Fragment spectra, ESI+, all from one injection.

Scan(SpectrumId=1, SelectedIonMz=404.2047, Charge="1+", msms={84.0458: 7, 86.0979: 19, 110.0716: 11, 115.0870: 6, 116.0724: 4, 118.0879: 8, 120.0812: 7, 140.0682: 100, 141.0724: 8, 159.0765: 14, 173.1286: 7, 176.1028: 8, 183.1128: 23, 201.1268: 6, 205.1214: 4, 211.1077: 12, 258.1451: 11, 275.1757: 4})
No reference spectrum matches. Formula: undetermined. Low-mass fragments fit 173.1286 C8H17N2O2+, 159.0765 C6H11N2O3+, 120.0812 C8H10N+, 115.0870 C5H11N2O+, 110.0716 C5H8N3+. Elutes at 36 s.

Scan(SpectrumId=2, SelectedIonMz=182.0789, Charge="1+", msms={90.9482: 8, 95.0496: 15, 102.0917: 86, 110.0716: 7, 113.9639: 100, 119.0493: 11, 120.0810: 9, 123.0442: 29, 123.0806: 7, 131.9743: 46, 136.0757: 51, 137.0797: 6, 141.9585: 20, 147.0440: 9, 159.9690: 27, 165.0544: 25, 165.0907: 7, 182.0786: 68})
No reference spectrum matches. Formula: undetermined. Low-mass fragments fit 110.0716 C5H8N3+, 102.0917 C5H12NO+. Elutes at 36 s.

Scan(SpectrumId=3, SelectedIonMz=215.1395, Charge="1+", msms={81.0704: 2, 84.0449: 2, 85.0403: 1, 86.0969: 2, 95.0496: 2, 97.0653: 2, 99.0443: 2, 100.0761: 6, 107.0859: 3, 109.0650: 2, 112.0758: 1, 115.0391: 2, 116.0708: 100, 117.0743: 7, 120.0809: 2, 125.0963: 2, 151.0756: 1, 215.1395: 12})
Ion formula probably C10H19N2O3+. Confidence 0.65. Elutes at 42 s.
Annotated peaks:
- 215.1395 = C10H19N2O3+ (precursor)
- 116.0708 = C5H10NO2+ (loss of C5H9NO)
- 100.0761 = C5H10NO+

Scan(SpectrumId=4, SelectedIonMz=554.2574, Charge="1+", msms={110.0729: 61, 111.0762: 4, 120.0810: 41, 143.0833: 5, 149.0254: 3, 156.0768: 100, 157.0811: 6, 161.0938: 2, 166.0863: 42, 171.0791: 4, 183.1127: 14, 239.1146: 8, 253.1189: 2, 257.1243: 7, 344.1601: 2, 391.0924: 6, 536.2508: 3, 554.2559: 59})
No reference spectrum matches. Formula: undetermined. Low-mass fragments fit 156.0768 C6H10N3O2+, 120.0810 C8H10N+. Commonly read as 120.0810 (phenylalanine immonium), though other structures fit. Elutes at 36 s.

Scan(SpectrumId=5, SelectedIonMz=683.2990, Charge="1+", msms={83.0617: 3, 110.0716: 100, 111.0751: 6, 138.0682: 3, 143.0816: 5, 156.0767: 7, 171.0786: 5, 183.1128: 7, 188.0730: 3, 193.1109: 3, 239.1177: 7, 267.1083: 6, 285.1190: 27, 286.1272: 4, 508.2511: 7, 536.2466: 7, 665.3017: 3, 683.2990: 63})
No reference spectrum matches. Formula: undetermined. Low-mass fragments fit 156.0767 C6H10N3O2+, 143.0816 C6H11N2O2+, 110.0716 C5H8N3+. Commonly read as 110.0716 (histidine immonium), though other structures fit. Elutes at 60 s.

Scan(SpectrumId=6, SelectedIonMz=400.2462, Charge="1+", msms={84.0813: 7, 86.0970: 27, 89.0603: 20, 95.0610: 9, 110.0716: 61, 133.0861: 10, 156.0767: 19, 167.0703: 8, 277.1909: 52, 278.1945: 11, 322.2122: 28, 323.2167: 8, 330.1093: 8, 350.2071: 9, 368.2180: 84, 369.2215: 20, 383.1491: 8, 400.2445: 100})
Ion formula probably C19H34N3O6+. Confidence 0.51. Elutes at 134 s.
Annotated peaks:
- 400.2445 = C19H34N3O6+ (precursor)
- 368.2180 = C18H30N3O5+ (loss of CH4O)
- 350.2071 = C18H28N3O4+ (loss of CH6O2)
- 322.2122 = C17H28N3O3+ (loss of C2H6O3)
- 277.1909 = C16H25N2O2+
- 167.0703 = C9H11O3+
- 156.0767 = C6H10N3O2+
- 133.0861 = C6H13O3+
- 110.0716 = C5H8N3+
- 95.0610 = C5H7N2+
- 89.0603 = C4H9O2+
- 86.0970 = C5H12N+
- 84.0813 = C5H10N+

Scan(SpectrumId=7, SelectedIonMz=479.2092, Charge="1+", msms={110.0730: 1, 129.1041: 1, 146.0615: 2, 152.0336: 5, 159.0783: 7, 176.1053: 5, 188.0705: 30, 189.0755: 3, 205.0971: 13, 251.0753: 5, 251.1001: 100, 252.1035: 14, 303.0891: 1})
Ion formula probably C20H32N4NaO8+. Confidence 0.50. Elutes at 62 s.
Annotated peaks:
- 205.0971 = C11H13N2O2+
- 188.0705 = C11H10NO2+
- 176.1053 = C9H15NNaO+
- 159.0783 = C9H12NaO+
- 152.0336 = C7H6NO3+

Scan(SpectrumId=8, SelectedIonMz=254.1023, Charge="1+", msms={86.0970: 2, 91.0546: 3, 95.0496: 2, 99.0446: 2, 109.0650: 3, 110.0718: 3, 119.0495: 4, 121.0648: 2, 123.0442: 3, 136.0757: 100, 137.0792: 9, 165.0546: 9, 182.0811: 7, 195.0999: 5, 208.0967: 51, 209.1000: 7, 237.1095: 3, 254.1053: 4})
[M+H]+ of C12H15NO5, probably N-Lactoyl-tyrosine (N-Lac-Tyr), CC(O)C(=O)NC(Cc1ccc(O)cc1)C(=O)O. Confidence 0.87. Elutes at 102 s.
Structure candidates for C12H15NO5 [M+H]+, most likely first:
- N-Lactoyl-tyrosine (N-Lac-Tyr), CC(O)C(=O)NC(Cc1ccc(O)cc1)C(=O)O: 0.87
- something else: 0.13
Annotated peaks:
- 254.1053 = C12H16NO5+ (precursor)
- 208.0967 = C11H14NO3+ (loss of CH2O2)
- 182.0811 = C9H12NO3+ (*NC(Cc1ccc(O)cc1)C(=O)O)
- 165.0546 = C9H9O3+ (*C(Cc1ccc(O)cc1)C(=O)O)
- 136.0757 = C8H10NO+ tyrosine immonium

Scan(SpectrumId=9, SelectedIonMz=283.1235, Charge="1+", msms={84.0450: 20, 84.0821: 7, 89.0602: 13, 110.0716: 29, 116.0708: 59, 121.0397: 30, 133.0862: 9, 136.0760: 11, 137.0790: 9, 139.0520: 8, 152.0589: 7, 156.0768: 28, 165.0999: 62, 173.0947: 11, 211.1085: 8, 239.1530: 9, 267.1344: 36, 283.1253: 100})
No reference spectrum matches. Formula: undetermined. Low-mass fragments fit 156.0768 C6H10N3O2+, 136.0760 C8H10NO+, 116.0708 C5H10NO2+, 110.0716 C5H8N3+, 84.0450 C4H6NO+. Commonly read as 136.0760 (tyrosine immonium), 110.0716 (histidine immonium), 84.0450 (glutamate or glutamine fragment), though other structures fit. Elutes at 39 s.

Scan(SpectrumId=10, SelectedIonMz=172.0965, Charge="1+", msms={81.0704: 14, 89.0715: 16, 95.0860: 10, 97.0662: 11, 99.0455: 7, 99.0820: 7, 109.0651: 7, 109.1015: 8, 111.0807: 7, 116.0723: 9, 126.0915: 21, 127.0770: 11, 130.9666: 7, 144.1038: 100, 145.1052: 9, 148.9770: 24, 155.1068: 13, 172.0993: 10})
Ion formula C8H14NO3+; adduct and structure open. This ion alone may not settle the call. Elutes at 94 s.

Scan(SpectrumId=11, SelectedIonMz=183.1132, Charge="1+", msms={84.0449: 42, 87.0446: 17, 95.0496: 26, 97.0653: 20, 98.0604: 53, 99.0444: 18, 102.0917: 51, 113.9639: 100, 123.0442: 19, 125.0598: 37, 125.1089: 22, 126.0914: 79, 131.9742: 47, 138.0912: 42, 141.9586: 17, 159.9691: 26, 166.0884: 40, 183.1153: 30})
Ion formula probably C9H15N2O2+. This spectrum alone may not be enough to confirm it. Confidence 0.64. Elutes at 48 s.
Annotated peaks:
- 183.1153 = C9H15N2O2+ (precursor)
- 138.0912 = C8H12NO+ (loss of CH3NO)
- 126.0914 = C7H12NO+ (loss of C2H3NO)
- 125.0598 = C7H9O2+ (loss of C2H6N2)
- 123.0442 = C7H7O2+ (loss of C2H8N2)
- 102.0917 = C5H12NO+ (loss of C4H3NO)
- 99.0444 = C5H7O2+ (loss of C4H8N2)
- 98.0604 = C5H8NO+ (loss of C4H7NO)
- 97.0653 = C6H9O+ (loss of C3H6N2O)
- 95.0496 = C6H7O+ (loss of C3H8N2O)
- 87.0446 = C4H7O2+ (loss of C5H8N2)
- 84.0449 = C4H6NO+ (loss of C5H9NO)

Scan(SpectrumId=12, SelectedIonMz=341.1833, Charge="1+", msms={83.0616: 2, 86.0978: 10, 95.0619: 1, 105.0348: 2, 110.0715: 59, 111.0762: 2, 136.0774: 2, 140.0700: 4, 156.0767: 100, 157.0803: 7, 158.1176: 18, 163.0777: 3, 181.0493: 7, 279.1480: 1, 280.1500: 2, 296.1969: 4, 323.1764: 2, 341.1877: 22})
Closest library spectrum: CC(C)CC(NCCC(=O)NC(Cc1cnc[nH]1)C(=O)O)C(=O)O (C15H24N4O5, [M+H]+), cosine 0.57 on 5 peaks; too weak to name it. Formula: undetermined. Low-mass fragments fit 156.0767 C6H10N3O2+, 110.0715 C5H8N3+. Commonly read as 110.0715 (histidine immonium), though other structures fit. Elutes at 73 s.

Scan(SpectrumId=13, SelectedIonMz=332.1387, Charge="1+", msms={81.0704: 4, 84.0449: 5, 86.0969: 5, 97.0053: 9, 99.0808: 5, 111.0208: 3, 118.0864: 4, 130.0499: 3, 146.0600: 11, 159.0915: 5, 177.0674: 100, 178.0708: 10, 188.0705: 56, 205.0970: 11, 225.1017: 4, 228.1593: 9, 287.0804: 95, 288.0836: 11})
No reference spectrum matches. Formula: undetermined. Mass differences fit C2H7N to 287.0804. Low-mass fragments fit 84.0449 C4H6NO+. Elutes at 117 s.

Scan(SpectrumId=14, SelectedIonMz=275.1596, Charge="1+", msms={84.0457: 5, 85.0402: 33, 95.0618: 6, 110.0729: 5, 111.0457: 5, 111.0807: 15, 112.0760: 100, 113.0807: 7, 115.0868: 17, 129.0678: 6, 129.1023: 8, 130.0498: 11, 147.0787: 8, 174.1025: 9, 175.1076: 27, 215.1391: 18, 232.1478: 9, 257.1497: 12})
Ion C12H23N2O5+, likely [M+H]+ of C12H22N2O5; structure open. Confidence 0.80. Elutes at 87 s.
Annotated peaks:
- 257.1497 = C12H21N2O4+ (loss of H2O)
- 215.1391 = C10H19N2O3+ (loss of C2H4O2)
- 175.1076 = C7H15N2O3+
- 130.0498 = C5H8NO3+
- 129.1023 = C6H13N2O+
- 115.0868 = C5H11N2O+
- 112.0760 = C6H10NO+
- 111.0807 = C7H11O+
- 85.0402 = C3H5N2O+

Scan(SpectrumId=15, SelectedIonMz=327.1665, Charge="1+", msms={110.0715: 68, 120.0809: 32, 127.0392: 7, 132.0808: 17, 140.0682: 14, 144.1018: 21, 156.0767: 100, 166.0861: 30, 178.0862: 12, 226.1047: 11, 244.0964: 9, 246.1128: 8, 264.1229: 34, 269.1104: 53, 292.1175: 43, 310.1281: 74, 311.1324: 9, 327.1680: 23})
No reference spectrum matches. Ranked ion formulas (unconfirmed): C14H23N4O5+ (score 0.68, explains 77%). The first would be C14H22N4O5 as [M+H]+. Assuming C14H23N4O5+: main product ions: 178.0862 C10H12NO2+, 166.0861 C9H12NO2+, 156.0767 C6H10N3O2+, 144.1018 C7H14NO2+, 132.0808 C9H10N+, 127.0392 C6H7O3+, 120.0809 C8H10N+, 110.0715 C5H8N3+. Elutes at 33 s.

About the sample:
Listed for the study as a whole: Homo sapiens, environmental samples
Acquired on: Orbitrap (Q-Exactive)
Study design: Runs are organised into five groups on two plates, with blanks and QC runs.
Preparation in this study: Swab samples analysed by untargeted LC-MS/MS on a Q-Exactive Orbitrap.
Material: swab
Repository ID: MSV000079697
